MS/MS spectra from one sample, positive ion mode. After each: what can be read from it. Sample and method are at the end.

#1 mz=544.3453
86.099 78
104.108 357 C5H14NO+
105.112 23
125.002 69
146.985 23
184.076 999 C12H10NO+
185.078 28
258.110 43
337.274 26
483.254 186
484.254 35
526.332 36
542.335 22
544.344 177 C28H51NO7P+ (precursor)
What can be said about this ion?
Likely the lipid LPC 20:4 (C28H50NO7P, [M+H]+). A better scan would help confirm this. RT = 6.4 min

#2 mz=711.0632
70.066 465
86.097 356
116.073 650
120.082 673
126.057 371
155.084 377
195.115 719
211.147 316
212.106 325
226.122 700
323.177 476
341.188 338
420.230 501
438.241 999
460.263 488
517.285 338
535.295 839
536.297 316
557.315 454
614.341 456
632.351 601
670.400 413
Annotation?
Small ions: 126.057 C6H8NO2+, 116.073 C5H10NO2+, 86.097 C5H12N+, 70.066 C4H8N+. No confident formula. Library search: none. RT = 4.1 min

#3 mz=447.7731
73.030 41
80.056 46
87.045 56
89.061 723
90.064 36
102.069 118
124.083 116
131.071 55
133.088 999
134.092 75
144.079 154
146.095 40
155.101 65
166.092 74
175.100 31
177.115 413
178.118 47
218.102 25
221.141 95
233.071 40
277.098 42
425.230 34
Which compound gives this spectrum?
Small ions: 89.061 C4H9O2+, 87.045 C4H7O2+. No confident formula. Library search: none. RT = 3.9 min

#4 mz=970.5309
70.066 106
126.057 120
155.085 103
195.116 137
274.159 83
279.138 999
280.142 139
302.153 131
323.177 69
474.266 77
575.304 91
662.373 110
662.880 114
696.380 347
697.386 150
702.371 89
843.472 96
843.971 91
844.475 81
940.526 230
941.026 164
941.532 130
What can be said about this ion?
Mass differences fit CH2O to 940.526. Small ions: 126.057 C6H8NO2+, 70.066 C4H8N+. No confident formula. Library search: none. RT = 4.4 min

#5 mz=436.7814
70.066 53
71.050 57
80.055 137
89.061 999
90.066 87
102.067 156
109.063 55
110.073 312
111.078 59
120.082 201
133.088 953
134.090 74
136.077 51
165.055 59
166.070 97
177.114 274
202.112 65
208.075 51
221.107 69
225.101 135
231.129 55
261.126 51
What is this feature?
Small ions: 89.061 C4H9O2+, 70.066 C4H8N+. No confident formula. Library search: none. RT = 4.0 min

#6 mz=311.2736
85.031 53
95.088 103
100.113 999 C6H14N+
107.087 78 C8H11+
128.107 52 C7H14NO+
149.133 58 C11H17+
155.146 195
166.161 386 C11H20N+
194.156 219 C12H20NO+
212.169 126
212.205 767
213.171 46
293.261 499 C18H33N2O+
294.270 82
311.273 294 C18H35N2O2+ (precursor)
Identity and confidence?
Ion formula probably C18H35N2O2+. RT = 4.7 min.
Structure candidates for C18H34N2O2 [M+H]+, most likely first: 1,8-diazacycloicosane-9,20-dione, O=C1CCCCCCCCCCC(=O)NCCCCCCN1 (0.50) | not listed (0.50)

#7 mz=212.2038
71.087 112 C5H11+
81.071 42 C6H9+
85.104 97
91.055 44 C7H7+
95.086 210 C7H11+
155.145 441 C10H19O+
212.203 999 C13H26NO+ (precursor)
Identity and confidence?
Ion formula probably C13H26NO+. A better scan would help confirm this. RT = 4.7 min

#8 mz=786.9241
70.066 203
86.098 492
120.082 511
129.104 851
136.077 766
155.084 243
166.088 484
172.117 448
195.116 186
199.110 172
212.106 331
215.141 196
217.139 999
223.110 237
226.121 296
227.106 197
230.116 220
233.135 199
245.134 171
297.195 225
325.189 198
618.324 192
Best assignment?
Small ions: 86.098 C5H12N+, 70.066 C4H8N+. No confident formula. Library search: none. RT = 4.5 min

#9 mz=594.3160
142.939 155
311.130 999 C19H19O4+
312.133 138
313.127 43
329.137 32
Best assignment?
Ion formula probably C24H49N3NaO12+. This ion alone may not settle the call. RT = 5.9 min

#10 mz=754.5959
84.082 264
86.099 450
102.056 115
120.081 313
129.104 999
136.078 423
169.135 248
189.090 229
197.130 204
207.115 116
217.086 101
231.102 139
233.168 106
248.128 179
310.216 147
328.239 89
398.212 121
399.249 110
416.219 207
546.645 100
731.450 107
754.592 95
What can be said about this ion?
Small ions: 102.056 C4H8NO2+, 84.082 C5H10N+. No confident formula. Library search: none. RT = 5.3 min

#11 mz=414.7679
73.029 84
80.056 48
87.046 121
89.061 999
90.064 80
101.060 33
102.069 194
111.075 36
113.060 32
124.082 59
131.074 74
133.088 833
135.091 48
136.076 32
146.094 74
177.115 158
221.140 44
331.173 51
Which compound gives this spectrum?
Small ions: 89.061 C4H9O2+, 87.046 C4H7O2+, 73.029 C3H5O2+. No confident formula. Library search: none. RT = 3.9 min

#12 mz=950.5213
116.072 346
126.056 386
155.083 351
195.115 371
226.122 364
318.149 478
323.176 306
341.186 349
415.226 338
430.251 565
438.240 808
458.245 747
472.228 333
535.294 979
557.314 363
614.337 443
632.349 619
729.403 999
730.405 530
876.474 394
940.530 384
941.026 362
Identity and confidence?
Small ions: 116.072 C5H10NO2+. No confident formula. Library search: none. RT = 4.3 min

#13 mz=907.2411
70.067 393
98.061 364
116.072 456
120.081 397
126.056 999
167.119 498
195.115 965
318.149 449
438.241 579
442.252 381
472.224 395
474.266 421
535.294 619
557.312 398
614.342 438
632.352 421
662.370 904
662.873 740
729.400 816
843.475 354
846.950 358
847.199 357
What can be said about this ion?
Small ions: 116.072 C5H10NO2+, 70.067 C4H8N+. No confident formula. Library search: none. RT = 4.3 min

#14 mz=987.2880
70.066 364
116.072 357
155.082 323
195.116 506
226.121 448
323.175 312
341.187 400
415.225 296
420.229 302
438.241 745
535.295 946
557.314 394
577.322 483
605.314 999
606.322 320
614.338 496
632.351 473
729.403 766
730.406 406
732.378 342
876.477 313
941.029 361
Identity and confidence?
Small ions: 116.072 C5H10NO2+, 70.066 C4H8N+. No confident formula. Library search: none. RT = 4.4 min

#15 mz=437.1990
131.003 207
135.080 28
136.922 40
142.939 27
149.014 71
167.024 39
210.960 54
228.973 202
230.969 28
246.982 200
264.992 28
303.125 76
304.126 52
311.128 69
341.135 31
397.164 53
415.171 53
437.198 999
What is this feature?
Ion formula probably C24H30NaO6+. A better scan would help confirm this. RT = 6.1 min

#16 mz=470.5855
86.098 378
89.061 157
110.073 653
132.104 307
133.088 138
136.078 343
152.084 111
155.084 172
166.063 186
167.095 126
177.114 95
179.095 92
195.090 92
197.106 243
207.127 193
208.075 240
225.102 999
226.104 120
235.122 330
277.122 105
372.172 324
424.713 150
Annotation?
Small ions: 132.104 C6H14NO2+, 89.061 C4H9O2+, 86.098 C5H12N+. No confident formula. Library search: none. RT = 4.0 min

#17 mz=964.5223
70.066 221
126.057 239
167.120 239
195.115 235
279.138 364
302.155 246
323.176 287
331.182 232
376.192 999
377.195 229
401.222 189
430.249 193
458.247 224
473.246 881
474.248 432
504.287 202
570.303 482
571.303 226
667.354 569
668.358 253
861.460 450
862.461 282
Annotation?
Small ions: 167.120 C9H15N2O+, 126.057 C6H8NO2+, 70.066 C4H8N+. No confident formula. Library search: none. RT = 4.3 min

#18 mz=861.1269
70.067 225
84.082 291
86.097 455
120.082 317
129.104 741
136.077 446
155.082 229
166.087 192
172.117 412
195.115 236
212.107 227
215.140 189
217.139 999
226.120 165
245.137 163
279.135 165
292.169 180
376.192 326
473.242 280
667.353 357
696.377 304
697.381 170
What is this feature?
Small ions: 86.097 C5H12N+, 84.082 C5H10N+, 70.067 C4H8N+. No confident formula. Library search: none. RT = 4.5 min

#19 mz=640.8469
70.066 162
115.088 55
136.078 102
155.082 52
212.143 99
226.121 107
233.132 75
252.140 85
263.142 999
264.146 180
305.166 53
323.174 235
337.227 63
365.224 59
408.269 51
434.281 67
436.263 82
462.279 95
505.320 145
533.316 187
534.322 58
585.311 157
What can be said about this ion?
Small ions: 115.088 C5H11N2O+, 70.066 C4H8N+. No confident formula. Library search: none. RT = 4.1 min

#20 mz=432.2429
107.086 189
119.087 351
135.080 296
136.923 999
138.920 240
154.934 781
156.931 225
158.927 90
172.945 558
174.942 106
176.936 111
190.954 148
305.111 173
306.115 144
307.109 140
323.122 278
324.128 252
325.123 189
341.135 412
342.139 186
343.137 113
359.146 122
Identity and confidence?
Ion formula probably C24H34NO6+. Some main peaks are unassigned, so the spectrum may be mixed. RT = 5.9 min

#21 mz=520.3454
86.097 50 C5H12N+
104.108 180 C5H14NO+
125.002 74 C2H6O4P+
184.075 999
185.079 50
258.114 20
337.279 23
502.332 34
520.343 122 C26H51NO7P+ (precursor)
Annotation?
Ion C26H51NO7P+, likely [M+H]+ of C26H50NO7P; structure open. Class: Glycerophospholipids. RT = 6.4 min

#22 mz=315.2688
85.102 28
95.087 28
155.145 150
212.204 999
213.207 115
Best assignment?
The ion is C17H35N2O3+. Some main peaks are unassigned, so the spectrum may be mixed. RT = 4.7 min

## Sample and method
Species: Homo sapiens
Instrument: maXis
Study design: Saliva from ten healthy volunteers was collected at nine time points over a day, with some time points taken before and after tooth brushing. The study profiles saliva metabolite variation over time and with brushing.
Extract: methanol
Time: time point 8
Treatment: after tooth brushing
Material: saliva
Project: SEED - Saliva Metabolomics
Keywords: SEED, Saliva
